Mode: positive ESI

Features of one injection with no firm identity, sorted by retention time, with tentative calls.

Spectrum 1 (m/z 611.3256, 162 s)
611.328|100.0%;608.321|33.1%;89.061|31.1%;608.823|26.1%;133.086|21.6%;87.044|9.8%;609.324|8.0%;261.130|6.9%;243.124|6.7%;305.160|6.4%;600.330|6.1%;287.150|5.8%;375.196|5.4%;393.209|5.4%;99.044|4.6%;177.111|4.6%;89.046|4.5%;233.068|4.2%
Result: Ion formula probably C26H52NaO14+. Another ion of the same compound would help confirm this.

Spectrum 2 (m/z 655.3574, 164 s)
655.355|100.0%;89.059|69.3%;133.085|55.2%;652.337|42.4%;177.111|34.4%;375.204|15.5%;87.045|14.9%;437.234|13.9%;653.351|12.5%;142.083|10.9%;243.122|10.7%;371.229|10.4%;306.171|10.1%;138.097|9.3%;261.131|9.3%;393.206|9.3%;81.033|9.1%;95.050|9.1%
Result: Small ions: 95.050 C6H7O+, 89.059 C4H9O2+, 87.045 C4H7O2+. Formula: undetermined. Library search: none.

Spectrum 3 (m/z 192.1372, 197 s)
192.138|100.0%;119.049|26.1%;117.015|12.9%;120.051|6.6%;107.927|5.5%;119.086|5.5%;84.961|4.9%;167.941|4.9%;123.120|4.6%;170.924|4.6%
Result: Ion formula probably C12H18NO+.

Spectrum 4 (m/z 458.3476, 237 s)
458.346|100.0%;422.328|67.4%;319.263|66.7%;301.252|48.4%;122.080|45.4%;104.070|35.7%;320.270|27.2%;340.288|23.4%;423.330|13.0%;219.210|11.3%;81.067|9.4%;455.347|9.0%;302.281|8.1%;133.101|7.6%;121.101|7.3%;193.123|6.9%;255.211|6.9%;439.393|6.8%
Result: Mass differences fit 2 H2O to 422.328. Small ions: 133.101 C10H13+, 122.080 C4H12NO3+, 121.101 C9H13+, 104.070 C4H10NO2+. Formula: undetermined. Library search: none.

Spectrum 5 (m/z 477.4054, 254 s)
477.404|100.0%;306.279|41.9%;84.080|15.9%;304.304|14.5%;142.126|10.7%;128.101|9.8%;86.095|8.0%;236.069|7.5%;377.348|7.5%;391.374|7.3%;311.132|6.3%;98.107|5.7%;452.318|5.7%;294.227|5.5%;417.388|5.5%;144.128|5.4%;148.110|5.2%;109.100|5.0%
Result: Small ions: 84.080 C5H10N+. Formula: undetermined. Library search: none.

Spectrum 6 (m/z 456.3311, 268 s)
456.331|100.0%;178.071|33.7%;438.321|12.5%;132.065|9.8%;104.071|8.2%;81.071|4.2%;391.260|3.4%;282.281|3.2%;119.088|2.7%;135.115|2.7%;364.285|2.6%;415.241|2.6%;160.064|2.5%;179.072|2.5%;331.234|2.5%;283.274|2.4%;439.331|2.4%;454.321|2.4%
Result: Ion formula probably C25H46NO6+.
Assigned peaks: m/z 81.071 C6H9+; m/z 104.071 C4H10NO2+; m/z 132.065 C5H10NO3+; m/z 178.071 C6H12NO5+; m/z 282.281 C18H36NO+; m/z 364.285 C22H38NO3+; m/z 438.321 C25H44NO5+; m/z 456.331 precursor

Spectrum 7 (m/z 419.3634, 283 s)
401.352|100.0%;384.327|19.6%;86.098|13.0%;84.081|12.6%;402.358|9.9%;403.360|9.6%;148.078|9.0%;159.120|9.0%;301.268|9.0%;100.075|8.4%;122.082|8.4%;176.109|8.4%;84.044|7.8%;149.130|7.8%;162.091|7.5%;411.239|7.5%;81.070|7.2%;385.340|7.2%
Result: Ion formula probably C26H47N2O2+.
Assigned peaks: m/z 81.070 C6H9+; m/z 84.044 C4H6NO+; m/z 84.081 C5H10N+; m/z 100.075 C5H10NO+; m/z 162.091 C10H12NO+; m/z 384.327 C26H42NO+; m/z 401.352 C26H45N2O+

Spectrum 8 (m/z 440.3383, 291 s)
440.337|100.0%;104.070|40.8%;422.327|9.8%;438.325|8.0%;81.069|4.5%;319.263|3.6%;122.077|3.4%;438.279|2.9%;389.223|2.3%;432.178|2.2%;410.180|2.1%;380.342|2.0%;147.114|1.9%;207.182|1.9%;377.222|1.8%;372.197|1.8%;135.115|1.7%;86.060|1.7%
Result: Ion formula probably C25H46NO5+.
Assigned peaks: m/z 81.069 C6H9+; m/z 86.060 C4H8NO+; m/z 104.070 C4H10NO2+; m/z 319.263 C21H35O2+; m/z 422.327 C25H44NO4+; m/z 440.337 precursor

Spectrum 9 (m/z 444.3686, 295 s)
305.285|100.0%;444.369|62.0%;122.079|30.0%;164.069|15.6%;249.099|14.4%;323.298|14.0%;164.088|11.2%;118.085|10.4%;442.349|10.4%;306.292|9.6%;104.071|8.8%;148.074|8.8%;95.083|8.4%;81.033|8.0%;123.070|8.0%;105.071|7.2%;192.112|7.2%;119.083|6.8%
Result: Small ions: 118.085 C5H12NO2+, 105.071 C8H9+, 104.071 C4H10NO2+. Formula: undetermined. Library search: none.

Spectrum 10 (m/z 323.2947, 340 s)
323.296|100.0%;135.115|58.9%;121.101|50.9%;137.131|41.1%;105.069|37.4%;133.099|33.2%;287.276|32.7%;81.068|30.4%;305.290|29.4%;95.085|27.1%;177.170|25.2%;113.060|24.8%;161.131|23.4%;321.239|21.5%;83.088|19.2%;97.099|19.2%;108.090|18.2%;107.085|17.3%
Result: Ion formula probably C21H39O2+. Another ion of the same compound would help confirm this. Much of the strong signal is not assigned to this ion.

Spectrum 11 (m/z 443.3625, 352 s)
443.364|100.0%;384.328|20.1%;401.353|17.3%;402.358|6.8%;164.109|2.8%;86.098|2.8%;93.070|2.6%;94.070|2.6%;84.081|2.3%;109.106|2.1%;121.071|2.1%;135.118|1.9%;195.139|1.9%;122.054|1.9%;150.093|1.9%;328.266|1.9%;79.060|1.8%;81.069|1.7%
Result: Ion formula probably C28H47N2O2+.
Assigned peaks: m/z 81.069 C6H9+; m/z 84.081 C5H10N+; m/z 93.070 C7H9+; m/z 195.139 C12H19O2+; m/z 384.328 C26H42NO+; m/z 401.353 C26H45N2O+; m/z 443.364 precursor

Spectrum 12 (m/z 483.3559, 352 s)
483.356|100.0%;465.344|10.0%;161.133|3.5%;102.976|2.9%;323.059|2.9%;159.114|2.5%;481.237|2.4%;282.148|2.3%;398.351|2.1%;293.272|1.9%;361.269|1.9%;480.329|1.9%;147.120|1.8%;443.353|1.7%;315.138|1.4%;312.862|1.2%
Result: Mass differences fit H2O to 465.344. Formula candidates: C30H47N2O3+ (score 0.55, explains 45%); C28H48N2NaO3+ (score 0.12, explains 52%). Top candidate: [M+H]+ of C30H46N2O3. If C30H47N2O3+: main product ions: 465.344 C30H45N2O2+, 443.353 C29H47O3+, 282.148 C18H20NO2+, 161.133 C12H17+. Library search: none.

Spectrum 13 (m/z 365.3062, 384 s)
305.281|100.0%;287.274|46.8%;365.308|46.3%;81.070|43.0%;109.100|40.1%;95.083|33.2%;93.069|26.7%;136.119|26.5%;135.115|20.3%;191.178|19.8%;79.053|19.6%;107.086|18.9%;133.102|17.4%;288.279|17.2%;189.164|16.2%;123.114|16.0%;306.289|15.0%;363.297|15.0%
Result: Ion formula C23H41O3+; adduct and structure open.

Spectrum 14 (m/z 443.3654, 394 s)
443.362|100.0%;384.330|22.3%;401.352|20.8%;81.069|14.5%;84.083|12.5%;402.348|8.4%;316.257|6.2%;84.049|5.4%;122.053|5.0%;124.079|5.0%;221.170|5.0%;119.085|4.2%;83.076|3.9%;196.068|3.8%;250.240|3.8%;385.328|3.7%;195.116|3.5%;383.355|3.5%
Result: Mass differences fit C2H2O to 401.352. Small ions: 119.085 C9H11+. Formula: undetermined. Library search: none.

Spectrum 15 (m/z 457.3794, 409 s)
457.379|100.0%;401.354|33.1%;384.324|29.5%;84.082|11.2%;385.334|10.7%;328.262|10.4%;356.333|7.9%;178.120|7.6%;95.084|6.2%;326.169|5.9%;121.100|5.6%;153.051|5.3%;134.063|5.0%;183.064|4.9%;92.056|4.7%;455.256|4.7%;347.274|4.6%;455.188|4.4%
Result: Small ions: 121.100 C9H13+. Formula: undetermined. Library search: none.

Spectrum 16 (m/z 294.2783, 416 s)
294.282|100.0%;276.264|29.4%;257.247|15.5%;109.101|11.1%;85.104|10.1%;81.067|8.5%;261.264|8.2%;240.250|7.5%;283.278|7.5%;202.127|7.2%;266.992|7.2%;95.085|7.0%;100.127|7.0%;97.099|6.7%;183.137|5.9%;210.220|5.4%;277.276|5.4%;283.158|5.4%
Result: Small ions: 109.101 C8H13+. Formula: undetermined. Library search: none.

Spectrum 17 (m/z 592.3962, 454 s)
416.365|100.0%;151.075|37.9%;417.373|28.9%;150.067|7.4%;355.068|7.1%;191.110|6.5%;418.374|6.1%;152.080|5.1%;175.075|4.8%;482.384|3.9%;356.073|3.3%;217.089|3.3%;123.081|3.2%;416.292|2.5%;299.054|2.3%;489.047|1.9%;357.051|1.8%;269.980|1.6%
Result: Mass differences fit C6H8O6 to 416.365. Formula candidates: C32H54N3O7+ (score 0.09, explains 82%). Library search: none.

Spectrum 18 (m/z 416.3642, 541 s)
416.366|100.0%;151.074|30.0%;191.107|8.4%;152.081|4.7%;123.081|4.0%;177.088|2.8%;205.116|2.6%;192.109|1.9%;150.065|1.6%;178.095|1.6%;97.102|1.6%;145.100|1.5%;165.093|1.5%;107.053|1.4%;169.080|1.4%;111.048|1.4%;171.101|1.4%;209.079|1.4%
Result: Small ions: 123.081 C8H11O+, 97.102 C7H13+. Formula candidates: C26H46N3O+ (score 0.13, explains 37%). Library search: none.

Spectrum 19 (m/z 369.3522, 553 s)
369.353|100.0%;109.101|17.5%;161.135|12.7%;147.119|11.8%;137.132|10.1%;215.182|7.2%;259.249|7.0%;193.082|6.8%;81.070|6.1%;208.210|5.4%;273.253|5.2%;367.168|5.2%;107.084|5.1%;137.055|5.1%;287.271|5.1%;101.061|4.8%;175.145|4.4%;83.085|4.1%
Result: Ion formula C27H45+; adduct and structure open. A better scan would help confirm this.

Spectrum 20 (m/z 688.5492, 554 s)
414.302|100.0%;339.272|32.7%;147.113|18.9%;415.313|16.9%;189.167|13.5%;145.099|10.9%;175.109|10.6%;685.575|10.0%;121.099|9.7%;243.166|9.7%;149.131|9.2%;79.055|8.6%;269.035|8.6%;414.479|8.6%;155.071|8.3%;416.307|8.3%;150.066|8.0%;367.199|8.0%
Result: Small ions: 155.071 C8H11O3+, 79.055 C6H7+. Formula: undetermined. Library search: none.

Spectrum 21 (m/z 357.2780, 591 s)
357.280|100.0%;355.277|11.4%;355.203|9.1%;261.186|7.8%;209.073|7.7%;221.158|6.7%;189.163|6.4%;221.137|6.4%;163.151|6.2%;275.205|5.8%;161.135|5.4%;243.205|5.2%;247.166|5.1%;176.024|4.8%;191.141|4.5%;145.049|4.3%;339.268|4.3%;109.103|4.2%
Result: Ion formula probably C24H37O2+.
